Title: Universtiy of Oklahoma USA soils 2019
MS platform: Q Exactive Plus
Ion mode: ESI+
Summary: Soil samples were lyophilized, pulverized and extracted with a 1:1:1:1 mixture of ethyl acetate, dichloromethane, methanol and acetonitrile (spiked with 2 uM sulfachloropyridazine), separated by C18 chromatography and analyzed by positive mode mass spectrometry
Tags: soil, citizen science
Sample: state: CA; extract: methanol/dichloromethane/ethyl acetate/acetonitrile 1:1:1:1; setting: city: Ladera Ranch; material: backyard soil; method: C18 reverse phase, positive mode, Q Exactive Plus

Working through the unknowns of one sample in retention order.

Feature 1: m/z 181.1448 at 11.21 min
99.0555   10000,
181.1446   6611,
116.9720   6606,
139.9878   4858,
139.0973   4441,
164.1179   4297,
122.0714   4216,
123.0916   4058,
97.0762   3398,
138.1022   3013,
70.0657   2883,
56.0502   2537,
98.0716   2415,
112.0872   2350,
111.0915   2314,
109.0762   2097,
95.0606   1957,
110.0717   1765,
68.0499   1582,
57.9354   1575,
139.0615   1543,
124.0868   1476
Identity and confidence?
Best ion formula, uncertain: C9H17N4+.
Annotated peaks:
m/z 181.1446 precursor
m/z 164.1179 C9H14N3+ loss of NH3
m/z 139.0973 C6H11N4+ loss of C3H6
m/z 138.1022 C7H12N3+ loss of C2H5N
m/z 124.0868 C6H10N3+ loss of C3H7N
m/z 123.0916 C7H11N2+ loss of C2H6N2
m/z 122.0714 C6H8N3+ loss of C3H9N
m/z 112.0872 C5H10N3+ loss of C4H7N
m/z 111.0915 C6H11N2+ loss of C3H6N2
m/z 110.0717 C5H8N3+ loss of C4H9N
m/z 109.0762 C6H9N2+ loss of C3H8N2
m/z 98.0716 C4H8N3+ loss of C5H9N
m/z 97.0762 C5H9N2+ loss of C4H8N2
m/z 95.0606 C5H7N2+ loss of C4H10N2
m/z 70.0657 C4H8N+ loss of C5H9N3
m/z 68.0499 C4H6N+ loss of C5H11N3
m/z 56.0502 C3H6N+ loss of C6H11N3

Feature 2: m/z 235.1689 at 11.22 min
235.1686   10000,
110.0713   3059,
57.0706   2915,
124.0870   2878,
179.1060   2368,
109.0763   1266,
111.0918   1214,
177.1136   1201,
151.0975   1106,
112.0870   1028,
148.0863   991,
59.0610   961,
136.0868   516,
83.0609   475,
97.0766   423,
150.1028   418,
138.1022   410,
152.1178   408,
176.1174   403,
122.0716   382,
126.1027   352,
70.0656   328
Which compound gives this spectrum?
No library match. Formula: undetermined. Mass differences fit C4H8 to 179.1060. Low-mass fragments fit 70.0656 C4H8N+, 59.0610 C2H7N2+, 57.0706 C4H9+.

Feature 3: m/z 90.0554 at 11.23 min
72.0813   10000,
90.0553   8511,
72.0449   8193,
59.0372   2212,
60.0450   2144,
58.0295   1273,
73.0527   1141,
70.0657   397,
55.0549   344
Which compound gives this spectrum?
Best ion formula, uncertain: C3H8NO2+.
Annotated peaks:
m/z 90.0553 precursor
m/z 72.0449 C3H6NO+ loss of H2O
m/z 60.0450 C2H6NO+ loss of CH2O
m/z 58.0295 C2H4NO+ loss of CH4O
Structure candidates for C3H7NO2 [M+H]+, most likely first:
Lactamide, CC(O)C(N)=O, p=12%
none of these, p=88%

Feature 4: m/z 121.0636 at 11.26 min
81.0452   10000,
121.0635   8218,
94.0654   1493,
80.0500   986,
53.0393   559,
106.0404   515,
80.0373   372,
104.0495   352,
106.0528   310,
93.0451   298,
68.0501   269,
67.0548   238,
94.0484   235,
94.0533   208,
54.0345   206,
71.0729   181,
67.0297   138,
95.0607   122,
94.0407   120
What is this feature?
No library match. Formula: undetermined. Low-mass fragments fit 81.0452 C4H5N2+, 80.0500 C5H6N+, 53.0393 C4H5+.

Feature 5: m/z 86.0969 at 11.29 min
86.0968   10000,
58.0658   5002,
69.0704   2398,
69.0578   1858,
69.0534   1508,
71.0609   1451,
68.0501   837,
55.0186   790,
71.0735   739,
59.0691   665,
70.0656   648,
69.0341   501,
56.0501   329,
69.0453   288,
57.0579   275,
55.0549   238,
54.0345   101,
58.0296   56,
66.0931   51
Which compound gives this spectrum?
C5H12N+; most likely C5H11N as [M+H]+. No structure assigned.

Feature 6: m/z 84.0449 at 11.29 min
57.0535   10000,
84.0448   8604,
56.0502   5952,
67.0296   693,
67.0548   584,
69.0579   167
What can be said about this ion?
Best ion formula, uncertain: C4H6NO+. The call may need more than this one scan.

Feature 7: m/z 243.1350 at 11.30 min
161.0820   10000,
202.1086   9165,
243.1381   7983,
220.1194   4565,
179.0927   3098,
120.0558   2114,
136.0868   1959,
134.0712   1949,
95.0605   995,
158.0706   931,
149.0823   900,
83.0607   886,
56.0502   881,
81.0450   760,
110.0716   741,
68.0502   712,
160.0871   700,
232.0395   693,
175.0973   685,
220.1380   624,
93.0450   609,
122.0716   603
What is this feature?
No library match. Formula: undetermined. Low-mass fragments fit 136.0868 C7H10N3+, 134.0712 C7H8N3+, 95.0605 C5H7N2+, 93.0450 C5H5N2+, 83.0607 C4H7N2+, 81.0450 C4H5N2+, 68.0502 C4H6N+, 56.0502 C3H6N+.

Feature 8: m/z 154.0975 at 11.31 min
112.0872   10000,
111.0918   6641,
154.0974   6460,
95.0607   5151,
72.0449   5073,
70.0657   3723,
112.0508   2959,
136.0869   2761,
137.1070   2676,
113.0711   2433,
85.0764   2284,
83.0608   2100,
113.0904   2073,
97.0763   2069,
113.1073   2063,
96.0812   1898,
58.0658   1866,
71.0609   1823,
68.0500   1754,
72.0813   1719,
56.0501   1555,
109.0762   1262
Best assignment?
[M+H]+ of C7H11N3O; best candidate, uncertain: N-Acetylhistamine, CC(=O)NCCc1c[nH]cn1.
Annotated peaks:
m/z 154.0974 precursor
m/z 136.0869 C7H10N3+ loss of H2O
m/z 113.0711 C5H9N2O+ loss of C2H3N
m/z 112.0872 C5H10N3+ loss of C2H2O
m/z 112.0508 C4H6N3O+ loss of C3H6
m/z 111.0918 C6H11N2+ loss of HNCO
m/z 109.0762 C6H9N2+ loss of CH3NO
m/z 97.0763 C5H9N2+ loss of C2H3NO
m/z 96.0812 C6H10N+ loss of CH2N2O
m/z 95.0607 C5H7N2+ loss of C2H5NO
m/z 85.0764 C4H9N2+ loss of C3H3NO
m/z 83.0608 C4H7N2+ loss of C3H5NO
m/z 72.0813 C4H10N+ loss of C3H2N2O
m/z 72.0449 C3H6NO+ loss of C4H6N2
m/z 71.0609 C3H7N2+ loss of C4H5NO
m/z 70.0657 C4H8N+ loss of C3H4N2O
m/z 68.0500 C4H6N+ loss of C3H6N2O
m/z 58.0658 C3H8N+ loss of C4H4N2O
m/z 56.0501 C3H6N+ loss of C4H6N2O
Structure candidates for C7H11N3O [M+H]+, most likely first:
N-Acetylhistamine, CC(=O)NCCc1c[nH]cn1, p=63%
none of these, p=37%
